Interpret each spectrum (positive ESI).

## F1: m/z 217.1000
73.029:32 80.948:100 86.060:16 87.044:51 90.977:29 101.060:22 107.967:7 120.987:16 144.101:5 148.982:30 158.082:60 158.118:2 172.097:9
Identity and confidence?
By mass alone: 87.044 C4H7O2+, 86.060 C4H8NO+, 73.029 C3H5O2+. Elutes at 7.6 min.

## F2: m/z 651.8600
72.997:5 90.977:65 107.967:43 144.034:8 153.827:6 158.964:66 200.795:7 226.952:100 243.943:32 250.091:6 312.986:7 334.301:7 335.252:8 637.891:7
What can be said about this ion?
Reads as inorganic or metal-containing ion. Estimated probability 0.80. Elutes at 7.6 min.

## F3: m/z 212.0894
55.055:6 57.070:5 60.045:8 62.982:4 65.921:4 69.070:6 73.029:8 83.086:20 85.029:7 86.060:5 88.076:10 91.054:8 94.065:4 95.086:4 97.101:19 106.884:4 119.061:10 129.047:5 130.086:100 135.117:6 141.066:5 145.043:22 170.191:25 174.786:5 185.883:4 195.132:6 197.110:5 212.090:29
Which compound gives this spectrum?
Likely formula C8H15NO4 ([M+Na]+, ion C8H15NNaO4+). This ion alone may not settle the call. Estimated probability 0.79. Elutes at 7.6 min.

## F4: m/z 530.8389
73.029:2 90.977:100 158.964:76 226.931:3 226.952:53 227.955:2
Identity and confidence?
Reads as salt cluster ion (C5H9O12Cl2Na7K+). Estimated probability 0.85. Elutes at 7.6 min.

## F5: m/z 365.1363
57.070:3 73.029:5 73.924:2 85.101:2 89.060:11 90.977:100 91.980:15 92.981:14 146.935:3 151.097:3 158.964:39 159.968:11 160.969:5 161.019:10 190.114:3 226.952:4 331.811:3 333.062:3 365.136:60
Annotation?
Tentative composition C20H22NaO5+. This ion alone may not settle the call. Some main peaks are unassigned, so the spectrum may be mixed. Elutes at 7.6 min.

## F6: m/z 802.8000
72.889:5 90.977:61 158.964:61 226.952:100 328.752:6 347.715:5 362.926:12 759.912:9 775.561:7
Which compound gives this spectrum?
Reads as salt cluster ion (C9H13O20Cl2Na11K+). Estimated probability 0.70. Elutes at 7.6 min.

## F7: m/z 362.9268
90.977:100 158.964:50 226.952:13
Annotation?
Reads as salt cluster ion (C5H5O10Na6+). Estimated probability 0.94. Elutes at 7.6 min.

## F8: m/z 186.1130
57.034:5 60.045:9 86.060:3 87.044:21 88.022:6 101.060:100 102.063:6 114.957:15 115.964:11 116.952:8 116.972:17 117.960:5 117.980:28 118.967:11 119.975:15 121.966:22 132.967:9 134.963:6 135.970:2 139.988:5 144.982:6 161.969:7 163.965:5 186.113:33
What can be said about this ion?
Tentative composition C9H16NO3+. Estimated probability 0.63. Elutes at 7.6 min.

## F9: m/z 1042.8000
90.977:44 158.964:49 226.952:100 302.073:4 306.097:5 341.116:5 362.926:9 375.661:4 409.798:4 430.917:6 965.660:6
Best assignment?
Reads as salt cluster ion (C15H11O26F6Na14+). Estimated probability 0.90. Elutes at 7.7 min.

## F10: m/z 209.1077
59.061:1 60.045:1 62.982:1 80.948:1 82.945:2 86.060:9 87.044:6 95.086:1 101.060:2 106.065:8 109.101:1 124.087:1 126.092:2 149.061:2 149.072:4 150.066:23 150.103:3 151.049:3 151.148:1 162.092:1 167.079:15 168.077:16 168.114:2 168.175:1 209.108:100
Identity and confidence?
By mass alone: 109.101 C8H13+, 95.086 C7H11+, 86.060 C4H8NO+. Elutes at 7.7 min.

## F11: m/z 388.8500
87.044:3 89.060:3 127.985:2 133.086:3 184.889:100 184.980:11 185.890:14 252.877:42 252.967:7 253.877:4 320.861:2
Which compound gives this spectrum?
Reads as inorganic or metal-containing ion. Estimated probability 0.80. Elutes at 7.7 min.

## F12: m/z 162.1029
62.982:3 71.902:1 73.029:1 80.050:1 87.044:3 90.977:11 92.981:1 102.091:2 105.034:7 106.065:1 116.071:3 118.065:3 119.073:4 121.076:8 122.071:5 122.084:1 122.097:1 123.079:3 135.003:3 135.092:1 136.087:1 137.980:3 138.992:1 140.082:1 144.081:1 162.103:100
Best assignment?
Tentative composition C9H12N3+. Elutes at 7.7 min.

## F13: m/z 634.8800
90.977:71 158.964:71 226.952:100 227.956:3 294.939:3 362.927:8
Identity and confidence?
Reads as inorganic or metal-containing ion. Estimated probability 0.80. Elutes at 7.7 min.

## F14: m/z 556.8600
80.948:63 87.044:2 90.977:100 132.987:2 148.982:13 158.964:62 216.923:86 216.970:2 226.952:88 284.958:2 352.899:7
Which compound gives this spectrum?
Reads as inorganic or metal-containing ion. Estimated probability 0.80. Elutes at 7.7 min.

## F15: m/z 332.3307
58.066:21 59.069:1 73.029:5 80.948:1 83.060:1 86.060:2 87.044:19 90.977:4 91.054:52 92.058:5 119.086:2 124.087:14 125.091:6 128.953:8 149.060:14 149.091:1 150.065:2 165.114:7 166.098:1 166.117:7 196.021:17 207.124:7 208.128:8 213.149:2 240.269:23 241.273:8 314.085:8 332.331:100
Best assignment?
Tentatively Benzyl-dimethyl-tetradecylammonium, CCCCCCCCCCCCCC[N+](C)(C)Cc1ccccc1 or a related isomer (C23H42N, [M]+). Elutes at 7.7 min.

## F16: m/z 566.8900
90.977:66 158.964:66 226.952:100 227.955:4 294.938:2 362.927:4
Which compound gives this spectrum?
Reads as inorganic or metal-containing ion. Estimated probability 0.80. Elutes at 7.7 min.

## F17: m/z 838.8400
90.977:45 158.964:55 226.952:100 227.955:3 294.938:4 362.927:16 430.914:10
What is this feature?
Reads as salt cluster ion (C12O12F18Na7+). This scan alone may not settle the call. Estimated probability 0.80. Elutes at 7.7 min.

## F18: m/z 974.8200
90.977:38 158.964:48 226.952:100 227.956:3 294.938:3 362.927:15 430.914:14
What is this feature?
Reads as salt cluster ion (C14H10O24F6Na13+). Estimated probability 0.88. Elutes at 7.7 min.

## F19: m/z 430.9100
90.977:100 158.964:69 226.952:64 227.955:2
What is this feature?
Reads as inorganic or metal-containing ion. Estimated probability 0.80. Elutes at 7.7 min.

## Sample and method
Mass spectrometer: Q Exactive
Run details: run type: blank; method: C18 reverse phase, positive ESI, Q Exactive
Tags: SEED, untargeted metabolomics, fecal
Accession: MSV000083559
